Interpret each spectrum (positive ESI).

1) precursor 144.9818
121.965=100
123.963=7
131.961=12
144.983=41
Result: Reads as inorganic or metal-containing ion. RT 13.3 min.

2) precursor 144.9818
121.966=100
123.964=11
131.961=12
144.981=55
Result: Reads as inorganic or metal-containing ion. RT 13.2 min.

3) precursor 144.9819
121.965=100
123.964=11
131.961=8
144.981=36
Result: Reads as inorganic or metal-containing ion. RT 13.3 min.

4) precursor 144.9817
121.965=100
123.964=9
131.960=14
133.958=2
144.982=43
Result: Reads as inorganic or metal-containing ion. RT 13.2 min.

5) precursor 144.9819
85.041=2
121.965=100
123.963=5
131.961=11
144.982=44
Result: Reads as inorganic or metal-containing ion. RT 13.3 min.

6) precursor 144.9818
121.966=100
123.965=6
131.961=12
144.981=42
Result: Reads as inorganic or metal-containing ion. RT 13.2 min.

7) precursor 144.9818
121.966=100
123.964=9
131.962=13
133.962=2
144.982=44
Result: Reads as inorganic or metal-containing ion. RT 13.3 min.

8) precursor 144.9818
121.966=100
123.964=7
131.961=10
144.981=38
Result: Reads as inorganic or metal-containing ion. RT 13.3 min.

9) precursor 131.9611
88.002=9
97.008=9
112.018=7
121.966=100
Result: Reads as inorganic or metal-containing ion. A better scan would help confirm this. RT 13.2 min.

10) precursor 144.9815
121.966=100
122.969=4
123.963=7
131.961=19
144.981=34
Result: Reads as inorganic or metal-containing ion. RT 13.2 min.

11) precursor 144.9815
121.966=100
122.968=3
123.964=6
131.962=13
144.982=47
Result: Reads as inorganic or metal-containing ion. RT 13.2 min.

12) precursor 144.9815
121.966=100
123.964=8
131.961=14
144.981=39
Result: Reads as inorganic or metal-containing ion. RT 13.2 min.

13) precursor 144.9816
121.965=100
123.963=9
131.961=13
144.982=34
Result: Reads as inorganic or metal-containing ion. RT 13.2 min.

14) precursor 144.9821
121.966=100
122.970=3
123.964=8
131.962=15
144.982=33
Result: Reads as inorganic or metal-containing ion. RT 13.2 min.

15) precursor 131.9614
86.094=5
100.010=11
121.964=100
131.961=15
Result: Reads as inorganic or metal-containing ion. A better scan would help confirm this. RT 13.3 min.

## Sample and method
Organism: Citrus medica
Instrument: maXis 4G
Extract: ethanol
Material: leaf
Strain: Citron
Title: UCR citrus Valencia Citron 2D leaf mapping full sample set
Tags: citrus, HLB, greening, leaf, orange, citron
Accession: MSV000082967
